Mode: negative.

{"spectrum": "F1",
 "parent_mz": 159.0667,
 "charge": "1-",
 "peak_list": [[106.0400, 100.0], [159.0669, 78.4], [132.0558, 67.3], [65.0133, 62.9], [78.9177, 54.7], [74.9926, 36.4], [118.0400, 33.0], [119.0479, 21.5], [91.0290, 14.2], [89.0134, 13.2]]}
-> Fragments with one fitting formula: 118.0400 C6H4N3-, 106.0400 C5H4N3-, 91.0290 C5H3N2-. RT 22.8 min. CE 35.

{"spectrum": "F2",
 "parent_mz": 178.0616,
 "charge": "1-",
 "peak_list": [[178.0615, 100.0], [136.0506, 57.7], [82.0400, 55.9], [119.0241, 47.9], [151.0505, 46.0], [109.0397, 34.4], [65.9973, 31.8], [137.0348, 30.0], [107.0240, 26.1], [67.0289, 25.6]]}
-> Losses from the precursor: C2H2O to 136.0506. Tentative formulas, best first: C8H8N3O2- (76% of fragment height). Under C8H8N3O2-: fragment formulas: 151.0505 C7H7N2O2-, 137.0348 C6H5N2O2-, 136.0506 C6H6N3O-, 109.0397 C5H5N2O-, 107.0240 C5H3N2O-, 82.0400 C3H4N3-, 67.0289 C3H3N2-, 65.9973 C3NO-. RT 22.1 min. CE 35.

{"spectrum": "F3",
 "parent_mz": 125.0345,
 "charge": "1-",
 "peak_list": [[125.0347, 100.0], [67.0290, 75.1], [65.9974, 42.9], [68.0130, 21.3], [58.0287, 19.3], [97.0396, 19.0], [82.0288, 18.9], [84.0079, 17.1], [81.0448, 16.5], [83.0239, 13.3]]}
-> Losses from the precursor: CO to 97.0396, C2H2O to 83.0239, HNCO to 82.0288, CO2 to 81.0448. Fragments with one fitting formula: 97.0396 C4H5N2O-, 84.0079 C3H2NO2-, 83.0239 C3H3N2O-, 82.0288 C4H4NO-, 81.0448 C4H5N2-, 68.0130 C3H2NO-, 67.0290 C3H3N2-, 58.0287 C2H4NO-. RT 22.3 min. CE 35.

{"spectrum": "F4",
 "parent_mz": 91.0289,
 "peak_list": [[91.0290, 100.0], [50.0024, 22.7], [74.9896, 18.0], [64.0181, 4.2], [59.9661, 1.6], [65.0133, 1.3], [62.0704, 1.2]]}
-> Fragments with one fitting formula: 64.0181 C4H2N-. The spectrum may be mixed. RT 22.7 min. CE 35.

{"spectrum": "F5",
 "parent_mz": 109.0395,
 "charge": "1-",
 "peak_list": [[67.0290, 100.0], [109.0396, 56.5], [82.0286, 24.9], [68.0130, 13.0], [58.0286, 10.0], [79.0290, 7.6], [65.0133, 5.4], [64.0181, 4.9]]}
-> Losses from the precursor: HCN to 82.0286, C2H2O to 67.0290. Fragments with one fitting formula: 82.0286 C4H4NO-, 79.0290 C4H3N2-, 68.0130 C3H2NO-, 67.0290 C3H3N2-. RT 22.3 min. CE 35.

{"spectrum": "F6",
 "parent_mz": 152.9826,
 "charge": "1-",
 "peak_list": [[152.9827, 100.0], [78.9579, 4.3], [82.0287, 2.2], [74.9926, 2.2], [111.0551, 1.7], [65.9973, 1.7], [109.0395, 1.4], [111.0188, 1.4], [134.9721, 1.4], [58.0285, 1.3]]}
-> Ion formula probably C6HO5-. May be an in-source fragment. RT 22.8 min. CE 35.

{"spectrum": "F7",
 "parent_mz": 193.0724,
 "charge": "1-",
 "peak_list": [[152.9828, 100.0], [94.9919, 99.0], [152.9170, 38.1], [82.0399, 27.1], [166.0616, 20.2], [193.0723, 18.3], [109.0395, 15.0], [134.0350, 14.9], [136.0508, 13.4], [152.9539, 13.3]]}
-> Ion formula probably C7H13O6-. Another ion of the same compound would help confirm this. Some main peaks are unassigned, so the spectrum may be mixed. RT 22.9 min. CE 35.

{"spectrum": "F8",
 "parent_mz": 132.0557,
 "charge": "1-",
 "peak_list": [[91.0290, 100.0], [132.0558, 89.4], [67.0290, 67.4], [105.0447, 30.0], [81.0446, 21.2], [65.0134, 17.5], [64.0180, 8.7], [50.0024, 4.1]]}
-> Losses from the precursor: HCN to 105.0447. Fragments with one fitting formula: 105.0447 C6H5N2-, 91.0290 C5H3N2-, 64.0180 C4H2N-. RT 22.2 min. CE 35.

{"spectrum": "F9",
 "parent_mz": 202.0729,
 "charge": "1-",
 "peak_list": [[175.0619, 100.0], [202.0726, 74.5, "C9H8N5O- precursor"], [132.0557, 43.0, "C7H6N3-"], [65.0133, 39.0, "C3HN2-"], [133.0509, 38.4, "C6H5N4-"], [82.0398, 36.5, "C3H4N3-"], [106.0401, 36.2, "C5H4N3-"], [162.0538, 31.2, "C7H6N4O-•"], [133.0399, 30.4, "C7H5N2O-"], [160.0509, 29.2, "C8H6N3O-"]]}
-> Ion formula probably C9H8N5O-. Estimated probability 0.64. RT 22.9 min. CE 35.

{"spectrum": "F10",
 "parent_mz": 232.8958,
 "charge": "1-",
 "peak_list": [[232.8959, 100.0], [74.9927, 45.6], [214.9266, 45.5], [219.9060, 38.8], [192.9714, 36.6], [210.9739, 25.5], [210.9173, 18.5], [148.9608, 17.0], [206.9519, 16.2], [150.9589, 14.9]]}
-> Reads as inorganic or metal-containing ion. Estimated probability 0.80. RT 22.2 min. CE 35.

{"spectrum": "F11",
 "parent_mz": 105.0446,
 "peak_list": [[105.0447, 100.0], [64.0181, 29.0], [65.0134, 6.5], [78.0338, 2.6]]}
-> Fragments with one fitting formula: 78.0338 C5H4N-, 64.0181 C4H2N-. RT 22.8 min. CE 35.

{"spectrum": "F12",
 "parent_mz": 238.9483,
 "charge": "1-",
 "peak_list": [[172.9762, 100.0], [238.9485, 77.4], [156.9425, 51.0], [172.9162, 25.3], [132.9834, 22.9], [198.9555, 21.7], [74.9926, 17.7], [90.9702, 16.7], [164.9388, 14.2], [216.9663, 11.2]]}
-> Reads as inorganic or metal-containing ion. Estimated probability 0.80. RT 22.4 min. CE 35.

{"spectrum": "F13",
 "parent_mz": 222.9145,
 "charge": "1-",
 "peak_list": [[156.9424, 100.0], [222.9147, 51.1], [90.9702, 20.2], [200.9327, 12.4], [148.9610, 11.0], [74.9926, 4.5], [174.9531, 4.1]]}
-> Reads as inorganic or metal-containing ion. Estimated probability 0.80. RT 22.3 min. CE 35.

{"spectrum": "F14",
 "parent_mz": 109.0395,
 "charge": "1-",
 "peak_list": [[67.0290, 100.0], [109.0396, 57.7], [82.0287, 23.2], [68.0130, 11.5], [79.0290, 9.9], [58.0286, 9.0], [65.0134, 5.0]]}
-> Losses from the precursor: HCN to 82.0287, C2H2O to 67.0290. Fragments with one fitting formula: 82.0287 C4H4NO-, 79.0290 C4H3N2-, 68.0130 C3H2NO-, 67.0290 C3H3N2-. RT 22.6 min. CE 35.

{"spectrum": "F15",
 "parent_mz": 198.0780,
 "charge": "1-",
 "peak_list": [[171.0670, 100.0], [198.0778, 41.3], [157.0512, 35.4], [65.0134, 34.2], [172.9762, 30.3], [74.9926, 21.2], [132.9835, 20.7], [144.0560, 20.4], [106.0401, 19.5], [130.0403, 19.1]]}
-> Fragments with one fitting formula: 106.0401 C5H4N3-. RT 22.8 min. CE 35.

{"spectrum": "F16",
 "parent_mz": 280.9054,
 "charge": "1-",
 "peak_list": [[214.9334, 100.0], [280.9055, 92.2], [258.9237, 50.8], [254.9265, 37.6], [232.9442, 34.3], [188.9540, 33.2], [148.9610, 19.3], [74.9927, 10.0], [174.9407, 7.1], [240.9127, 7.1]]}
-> Reads as inorganic or metal-containing ion. Estimated probability 0.80. RT 22.3 min. CE 35.

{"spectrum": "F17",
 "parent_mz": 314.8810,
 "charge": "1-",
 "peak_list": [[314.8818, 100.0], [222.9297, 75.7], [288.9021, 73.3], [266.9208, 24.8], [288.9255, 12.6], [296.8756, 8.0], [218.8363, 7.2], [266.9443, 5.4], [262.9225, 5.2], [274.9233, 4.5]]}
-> Reads as inorganic or metal-containing ion. A better scan would help confirm this. Estimated probability 0.78. RT 22.4 min. CE 35.

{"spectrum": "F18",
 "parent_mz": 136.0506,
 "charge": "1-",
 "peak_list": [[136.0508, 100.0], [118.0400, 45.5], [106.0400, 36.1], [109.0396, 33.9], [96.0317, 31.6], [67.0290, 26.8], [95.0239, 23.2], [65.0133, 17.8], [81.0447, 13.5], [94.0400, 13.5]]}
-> Losses from the precursor: H2O to 118.0400, HCN to 109.0396, CH2O to 106.0400, C2H2O to 94.0400. Fragments with one fitting formula: 118.0400 C6H4N3-, 109.0396 C5H5N2O-, 106.0400 C5H4N3-, 95.0239 C4H3N2O-, 94.0400 C4H4N3-, 81.0447 C4H5N2-, 67.0290 C3H3N2-. RT 22.3 min. CE 35.

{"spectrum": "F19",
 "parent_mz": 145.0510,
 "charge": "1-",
 "peak_list": [[118.0400, 100.0, "C6H4N3-"], [145.0511, 39.2, "C7H5N4- precursor"], [77.0134, 10.8, "C4HN2-"], [65.0133, 7.1, "C3HN2-"], [64.0182, 4.7, "C4H2N-"]]}
-> Ion formula probably C7H5N4-. Estimated probability 0.81. RT 22.5 min. CE 35.

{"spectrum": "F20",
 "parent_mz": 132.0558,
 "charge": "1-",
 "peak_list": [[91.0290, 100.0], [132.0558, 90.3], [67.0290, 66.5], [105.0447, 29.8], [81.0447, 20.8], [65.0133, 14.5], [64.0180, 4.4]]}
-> Losses from the precursor: HCN to 105.0447. Fragments with one fitting formula: 105.0447 C6H5N2-, 91.0290 C5H3N2-. RT 22.6 min. CE 35.

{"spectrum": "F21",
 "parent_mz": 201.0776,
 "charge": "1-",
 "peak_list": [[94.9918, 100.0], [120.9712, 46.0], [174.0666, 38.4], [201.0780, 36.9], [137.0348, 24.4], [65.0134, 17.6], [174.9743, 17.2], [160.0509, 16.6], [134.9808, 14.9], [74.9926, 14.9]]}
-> Unknown. RT 22.6 min. CE 35.

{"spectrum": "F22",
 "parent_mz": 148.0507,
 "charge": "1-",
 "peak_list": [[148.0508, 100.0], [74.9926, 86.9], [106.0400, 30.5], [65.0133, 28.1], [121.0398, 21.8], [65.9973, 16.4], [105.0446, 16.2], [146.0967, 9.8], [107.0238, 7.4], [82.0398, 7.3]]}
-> Losses from the precursor: HCN to 121.0398, C2H2O to 106.0400, HNCO to 105.0446. Fragments with one fitting formula: 106.0400 C5H4N3-, 105.0446 C6H5N2-, 82.0398 C3H4N3-. RT 22.3 min. CE 35.

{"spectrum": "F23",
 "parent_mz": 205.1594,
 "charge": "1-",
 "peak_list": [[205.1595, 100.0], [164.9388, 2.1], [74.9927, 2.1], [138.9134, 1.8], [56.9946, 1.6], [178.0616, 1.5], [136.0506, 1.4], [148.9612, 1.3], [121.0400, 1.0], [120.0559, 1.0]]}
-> Unassigned. RT 22.7 min. CE 35.

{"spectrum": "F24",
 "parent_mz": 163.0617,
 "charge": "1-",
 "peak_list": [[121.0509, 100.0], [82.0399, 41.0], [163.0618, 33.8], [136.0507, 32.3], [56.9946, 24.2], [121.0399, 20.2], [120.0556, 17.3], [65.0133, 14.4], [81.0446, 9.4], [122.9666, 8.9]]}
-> Losses from the precursor: C2H2O to 121.0509, HNCO to 120.0556. Fragments with one fitting formula: 121.0509 C5H5N4-, 120.0556 C6H6N3-, 82.0399 C3H4N3-, 81.0446 C4H5N2-. RT 22.3 min. CE 35.

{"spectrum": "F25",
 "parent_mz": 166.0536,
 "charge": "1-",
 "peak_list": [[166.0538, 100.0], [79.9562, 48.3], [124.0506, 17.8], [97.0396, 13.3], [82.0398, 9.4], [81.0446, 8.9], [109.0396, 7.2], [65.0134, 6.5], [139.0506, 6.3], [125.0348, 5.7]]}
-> No confident match or formula. RT 22.4 min. CE 35.

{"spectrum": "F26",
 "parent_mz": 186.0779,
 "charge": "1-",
 "peak_list": [[121.0510, 100.0, "C5H5N4-"], [159.0669, 46.2, "C8H7N4-"], [186.0779, 37.5, "C9H8N5- precursor"], [144.0559, 24.3, "C8H6N3-"], [132.0557, 22.5, "C7H6N3-"], [65.0133, 21.6, "C3HN2-"], [160.0507, 15.5], [120.0556, 13.3, "C6H6N3-"], [145.0512, 13.0, "C7H5N4-"], [91.0290, 8.8, "C5H3N2-"]]}
-> C9H8N5-; most likely C9H9N5 as [M-H]-. No structure assigned. A better scan would help confirm this. Estimated probability 0.88. RT 22.6 min. CE 35.

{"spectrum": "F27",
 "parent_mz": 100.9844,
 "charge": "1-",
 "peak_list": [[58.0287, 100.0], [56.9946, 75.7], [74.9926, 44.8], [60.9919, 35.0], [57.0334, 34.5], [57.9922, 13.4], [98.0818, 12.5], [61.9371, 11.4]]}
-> Losses from the precursor: CO2 to 56.9946. The spectrum may be mixed. RT 22.8 min. CE 35.

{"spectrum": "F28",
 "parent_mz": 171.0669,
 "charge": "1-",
 "peak_list": [[171.0669, 100.0, "C9H7N4- precursor"], [144.0558, 41.0, "C8H6N3-"], [65.0133, 40.4, "C3HN2-"], [89.0133, 27.1], [105.0447, 24.1, "C6H5N2-"], [130.0401, 21.6, "C7H4N3-"], [129.0449, 8.6, "C8H5N2-"], [81.0446, 7.9], [106.0398, 7.0, "C5H4N3-"], [127.0755, 5.7]]}
-> Ion formula probably C9H7N4-. This spectrum alone may not be enough to confirm it. Estimated probability 0.76. RT 22.4 min. CE 35.
Chance of each structure for C9H8N4 [M-H]-: 2-(2-phenylhydrazinyl)propanedinitrile, N#CC(C#N)NNc1ccccc1: 0.14 | CC(CC(C#N)C#N)C(C#N)C#N (in silico): 0.05 | 2-ethylpropane-1,1,3,3-tetracarbonitrile, CCC(C(C#N)C#N)C(C#N)C#N: 0.04 | something else: 0.77

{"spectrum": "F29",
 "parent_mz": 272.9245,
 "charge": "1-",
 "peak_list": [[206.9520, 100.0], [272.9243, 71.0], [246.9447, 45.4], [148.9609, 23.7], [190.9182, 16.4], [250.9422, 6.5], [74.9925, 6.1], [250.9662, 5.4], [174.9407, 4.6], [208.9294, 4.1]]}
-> Reads as inorganic or metal-containing ion. Estimated probability 0.80. RT 22.3 min. CE 35.

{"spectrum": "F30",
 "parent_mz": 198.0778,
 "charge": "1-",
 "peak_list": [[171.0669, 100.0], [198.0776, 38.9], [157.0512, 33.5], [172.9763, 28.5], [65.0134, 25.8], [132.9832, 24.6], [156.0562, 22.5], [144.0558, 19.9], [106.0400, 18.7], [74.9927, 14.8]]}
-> Fragments with one fitting formula: 106.0400 C5H4N3-. RT 22.4 min. CE 35.

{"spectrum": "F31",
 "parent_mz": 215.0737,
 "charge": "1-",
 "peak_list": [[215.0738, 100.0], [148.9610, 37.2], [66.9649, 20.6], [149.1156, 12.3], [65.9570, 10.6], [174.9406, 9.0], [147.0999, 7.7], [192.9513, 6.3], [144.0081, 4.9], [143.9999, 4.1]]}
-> Unknown. RT 22.8 min. CE 35.

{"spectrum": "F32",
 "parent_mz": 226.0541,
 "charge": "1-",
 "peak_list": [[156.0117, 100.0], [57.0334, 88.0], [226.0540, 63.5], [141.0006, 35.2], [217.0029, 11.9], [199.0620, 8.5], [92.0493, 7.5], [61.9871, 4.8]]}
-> Fragments with one fitting formula: 92.0493 C6H6N-, 57.0334 C3H5O-. RT 22.5 min. CE 35.

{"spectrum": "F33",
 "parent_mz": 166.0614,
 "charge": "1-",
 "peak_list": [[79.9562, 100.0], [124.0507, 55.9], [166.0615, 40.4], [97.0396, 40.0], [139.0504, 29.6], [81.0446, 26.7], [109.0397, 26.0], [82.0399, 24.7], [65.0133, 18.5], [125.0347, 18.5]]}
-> Losses from the precursor: C2H2O to 124.0507. Fragments with one fitting formula: 139.0504 C6H7N2O2-, 125.0347 C5H5N2O2-, 124.0507 C5H6N3O-, 109.0397 C5H5N2O-, 97.0396 C4H5N2O-, 82.0399 C3H4N3-, 81.0446 C4H5N2-. RT 22.8 min. CE 35.

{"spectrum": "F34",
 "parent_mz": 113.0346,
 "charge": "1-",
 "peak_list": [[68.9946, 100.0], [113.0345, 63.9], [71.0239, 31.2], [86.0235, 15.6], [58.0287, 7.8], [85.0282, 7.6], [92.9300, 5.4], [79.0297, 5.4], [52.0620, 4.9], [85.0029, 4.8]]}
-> Losses from the precursor: HCN to 86.0235, C2H2O to 71.0239. Fragments with one fitting formula: 86.0235 C3H4NO2-, 85.0282 C4H5O2-, 79.0297 C4H3N2-, 71.0239 C2H3N2O-, 58.0287 C2H4NO-. RT 22.2 min. CE 35.

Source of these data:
Mass spectrometer: Q Exactive
Preparation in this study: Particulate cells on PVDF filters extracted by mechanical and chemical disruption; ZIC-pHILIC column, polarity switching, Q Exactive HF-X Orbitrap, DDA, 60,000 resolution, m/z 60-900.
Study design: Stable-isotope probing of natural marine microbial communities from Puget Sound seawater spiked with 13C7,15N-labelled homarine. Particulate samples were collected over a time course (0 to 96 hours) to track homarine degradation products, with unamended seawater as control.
This injection: dose: 90 nM; setting: Puget Sound seawater, 8 m depth, summer; method: HILIC negative mode DDA; latitude and longitude as deposited: 48.15 N, 123.01 W; material: marine particulate matter on filter; time: 6 hours; treatment: 13C7,15N-labelled homarine
Title: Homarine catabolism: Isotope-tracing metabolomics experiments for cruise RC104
